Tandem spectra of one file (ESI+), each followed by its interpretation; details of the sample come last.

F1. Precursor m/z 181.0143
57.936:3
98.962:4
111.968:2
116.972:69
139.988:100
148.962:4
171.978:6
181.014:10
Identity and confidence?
Likely inorganic or metal-containing ion. Confidence 0.80. It comes off at 789 s.

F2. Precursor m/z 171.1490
55.055:1
72.045:21 "C3H6NO+ (C6H13N lost)"
83.086:5 "C6H11+ (C3H8N2O lost)"
89.071:44 "C3H9N2O+ (C6H10 lost)"
100.112:7 "C6H14N+ (C3H5NO lost)"
130.159:2
171.149:100 "C9H19N2O+ (precursor)"
Identity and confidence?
Likely formula C9H18N2O ([M+H]+, ion C9H19N2O+). Confidence 0.89. It comes off at 789 s.
Structure candidates for C9H18N2O [M+H]+, most likely first: 3-Cyclohexyl-1,1-dimethylurea, CN(C)C(=O)NC1CCCCC1: 28% | something else: 72%

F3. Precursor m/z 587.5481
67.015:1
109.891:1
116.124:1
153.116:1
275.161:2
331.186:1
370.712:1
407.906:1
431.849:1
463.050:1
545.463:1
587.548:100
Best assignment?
The ion is C36H72N2NaO2+. Another ion of the same compound would help confirm this. It comes off at 795 s.

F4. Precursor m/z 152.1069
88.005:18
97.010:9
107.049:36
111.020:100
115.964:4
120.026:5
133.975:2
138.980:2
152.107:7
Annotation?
Ion formula probably C9H14NO+. Some main peaks are unassigned, so the spectrum may be mixed. It comes off at 797 s.

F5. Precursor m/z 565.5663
69.998:3
73.040:3
88.107:3
89.937:3
97.078:3
123.975:3
193.037:3
211.849:4
244.943:3
281.295:31 "C18H37N2+"
282.279:87 "C18H36NO+"
298.816:4
299.305:21
309.327:22 "C20H41N2+"
310.310:100 "C20H40NO+"
327.337:25 "C20H43N2O+"
383.859:4
409.970:3
487.451:3
517.531:3
545.494:5
565.566:26 "C36H73N2O2+ (precursor)"
What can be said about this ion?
Likely N-[2-(hexadecanoylamino)ethyl]octadecanamide, CCCCCCCCCCCCCCCCCC(=O)NCCNC(=O)CCCCCCCCCCCCCCC or a close isomer (C36H72N2O2, [M+H]+). Confidence 0.72. It comes off at 797 s.
Structure candidates for C36H72N2O2 [M+H]+, most likely first: N-[2-(hexadecanoylamino)ethyl]octadecanamide, CCCCCCCCCCCCCCCCCC(=O)NCCNC(=O)CCCCCCCCCCCCCCC: 72% | something else: 28%

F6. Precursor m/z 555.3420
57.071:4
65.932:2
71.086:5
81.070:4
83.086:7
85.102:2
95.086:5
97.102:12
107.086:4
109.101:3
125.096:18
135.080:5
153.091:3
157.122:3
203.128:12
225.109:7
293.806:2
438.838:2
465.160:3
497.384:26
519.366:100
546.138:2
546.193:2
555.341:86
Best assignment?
Precursor loses HCl to 519.366. Small ions: 135.080 C9H11O+, 125.096 C8H13O+, 97.102 C7H13+, 95.086 C7H11+, 83.086 C6H11+, 71.086 C5H11+. It comes off at 798 s.

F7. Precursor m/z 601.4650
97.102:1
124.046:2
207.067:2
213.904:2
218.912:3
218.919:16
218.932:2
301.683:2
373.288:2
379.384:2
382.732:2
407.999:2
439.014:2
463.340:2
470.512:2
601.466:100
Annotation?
The ion is C32H66NaO8+. Another ion of the same compound would help confirm this. It comes off at 801 s.

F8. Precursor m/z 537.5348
89.060:2
219.069:16
281.295:31 "C18H37N2+"
282.279:100 "C18H36NO+"
299.305:25 "C18H39N2O+"
537.535:17 "C34H69N2O2+ (precursor)"
What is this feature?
Likely N-[2-(hexadecanoylamino)ethyl]hexadecanamide, CCCCCCCCCCCCCCCC(=O)NCCNC(=O)CCCCCCCCCCCCCCC or a close isomer (C34H68N2O2, [M+H]+). Class: Fatty Acyls. Confidence 0.72. It comes off at 802 s.
Structure candidates for C34H68N2O2 [M+H]+, most likely first: N-[2-(hexadecanoylamino)ethyl]hexadecanamide, CCCCCCCCCCCCCCCC(=O)NCCNC(=O)CCCCCCCCCCCCCCC: 72% | 2-hexyl-N-[2-(2-hexyldecanoylamino)ethyl]decanamide, CCCCCCCCC(CCCCCC)C(=O)NCCNC(=O)C(CCCCCC)CCCCCCCC: 4% | something else: 24%

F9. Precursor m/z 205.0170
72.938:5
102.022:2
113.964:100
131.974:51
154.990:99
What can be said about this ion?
Reads as iron adduct ion (FeC7H9N4+). Confidence 0.87. It comes off at 813 s.

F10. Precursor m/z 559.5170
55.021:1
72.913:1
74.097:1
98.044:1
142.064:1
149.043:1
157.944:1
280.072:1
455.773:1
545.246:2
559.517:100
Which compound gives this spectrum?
The ion is C34H68N2NaO2+. Another ion of the same compound would help confirm this. It comes off at 814 s.

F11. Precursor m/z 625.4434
57.071:1 "C4H9+"
81.070:1
85.102:1
121.101:1
147.991:1
166.074:1
265.173:1
313.177:19 "C18H26NaO3+"
313.273:2
369.204:2 "C21H30NaO4+"
424.936:1
522.739:1
545.695:1
625.443:100 "C37H62NaO6+ (precursor)"
What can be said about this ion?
Ion formula probably C37H62NaO6+. Another ion of the same compound would help confirm this. Confidence 0.81. It comes off at 816 s.

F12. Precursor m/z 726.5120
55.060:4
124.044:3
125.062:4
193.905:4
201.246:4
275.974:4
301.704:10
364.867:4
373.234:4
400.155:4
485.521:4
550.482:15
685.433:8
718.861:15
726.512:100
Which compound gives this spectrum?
Ion formula probably C38H73NNaO10+. This scan alone may not settle the call. It comes off at 817 s.

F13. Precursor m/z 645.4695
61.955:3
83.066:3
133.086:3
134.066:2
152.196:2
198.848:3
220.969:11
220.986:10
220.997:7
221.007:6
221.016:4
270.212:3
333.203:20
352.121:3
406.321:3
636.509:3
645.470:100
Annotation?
Likely formula C37H66O7 ([M+Na]+, ion C37H66NaO7+). It comes off at 822 s.

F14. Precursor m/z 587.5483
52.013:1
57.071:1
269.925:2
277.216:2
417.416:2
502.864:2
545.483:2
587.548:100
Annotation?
The ion is C36H72N2NaO2+. Another ion of the same compound would help confirm this. It comes off at 825 s.

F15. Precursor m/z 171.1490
55.055:1
72.045:22 "C3H6NO+ (C6H13N lost)"
83.086:6 "C6H11+ (C3H8N2O lost)"
89.071:48 "C3H9N2O+ (C6H10 lost)"
100.112:8 "C6H14N+ (C3H5NO lost)"
171.149:100 "C9H19N2O+ (precursor)"
Which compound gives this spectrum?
Likely formula C9H18N2O ([M+H]+, ion C9H19N2O+). Confidence 0.89. It comes off at 830 s.
Structure candidates for C9H18N2O [M+H]+, most likely first: 3-Cyclohexyl-1,1-dimethylurea, CN(C)C(=O)NC1CCCCC1: 28% | something else: 72%

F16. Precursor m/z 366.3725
83.086:3 "C6H11+"
88.076:2
102.091:2
284.294:62 "C18H38NO+ (C6H10 lost)"
325.321:2
366.373:100 "C24H48NO+ (precursor)"
Annotation?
[M+H]+ of C24H47NO; a weak lead is N-cyclohexyloctadecanamide, CCCCCCCCCCCCCCCCCC(=O)NC1CCCCC1 or something close to it. Confidence 0.70. It comes off at 832 s.
Structure candidates for C24H47NO [M+H]+, most likely first: N-cyclohexyloctadecanamide, CCCCCCCCCCCCCCCCCC(=O)NC1CCCCC1: 70% | something else: 30%

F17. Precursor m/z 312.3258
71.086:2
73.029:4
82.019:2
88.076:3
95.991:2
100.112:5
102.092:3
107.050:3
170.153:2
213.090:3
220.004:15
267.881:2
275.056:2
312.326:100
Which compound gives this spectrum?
Ion formula probably C20H42NO+. This scan alone may not settle the call. It comes off at 843 s.

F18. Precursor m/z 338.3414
55.055:6 "C4H7+"
57.071:13 "C4H9+"
67.055:5 "C5H7+"
69.071:19 "C5H9+"
71.086:14 "C5H11+"
81.070:13 "C6H9+"
83.086:26 "C6H11+"
85.102:7 "C6H13+"
95.086:14 "C7H11+"
97.065:6 "C6H9O+"
97.102:23 "C7H13+"
100.076:8 "C5H10NO+"
107.086:5 "C8H11+"
109.101:10 "C8H13+"
111.081:7 "C7H11O+"
111.117:12 "C8H15+"
114.092:9 "C6H12NO+"
121.101:9 "C9H13+"
123.117:5 "C9H15+"
125.096:5 "C8H13O+"
128.107:5 "C7H14NO+"
135.117:11 "C10H15+"
142.123:5 "C8H16NO+"
149.132:8 "C11H17+"
163.148:5 "C12H19+"
303.304:18 "C22H39+ (H2O + NH3 lost)"
321.315:26 "C22H41O+ (NH3 lost)"
338.341:100 "C22H44NO+ (precursor)"
Annotation?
Likely formula C22H43NO ([M+H]+, ion C22H44NO+). Class: Fatty Acyls. Confidence 0.95. It comes off at 844 s.

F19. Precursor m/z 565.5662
81.002:3
104.004:4
105.850:3
127.090:4
206.179:4
281.295:27 "C18H37N2+"
282.279:100 "C18H36NO+"
299.305:29 "C18H39N2O+"
301.683:9
309.326:29 "C20H41N2+"
310.310:98 "C20H40NO+"
327.337:22 "C20H43N2O+"
375.131:4
545.599:4
552.456:4
553.184:4
565.566:34 "C36H73N2O2+ (precursor)"
Which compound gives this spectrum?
Likely N-[2-(hexadecanoylamino)ethyl]octadecanamide, CCCCCCCCCCCCCCCCCC(=O)NCCNC(=O)CCCCCCCCCCCCCCC or a close isomer (C36H72N2O2, [M+H]+). Confidence 0.73. It comes off at 845 s.
Structure candidates for C36H72N2O2 [M+H]+, most likely first: N-[2-(hexadecanoylamino)ethyl]octadecanamide, CCCCCCCCCCCCCCCCCC(=O)NCCNC(=O)CCCCCCCCCCCCCCC: 73% | something else: 27%

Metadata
Study organism: Synechococcus and Environmental
Acquired on: Q-Exactive HF
Preparation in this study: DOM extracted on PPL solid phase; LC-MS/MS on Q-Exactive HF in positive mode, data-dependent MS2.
Study design: An interlaboratory comparison of dissolved organic matter (DOM) samples analysed by LC-MS/MS in one lab. Samples include environmental and Synechococcus-derived DOM extracts, with dilution or mixing series, plus blanks and a QC mix.
Method: Q-Exactive HF, positive mode, MS2
Project: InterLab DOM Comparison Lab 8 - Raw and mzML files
Tags: InterLab DOM Samples
MassIVE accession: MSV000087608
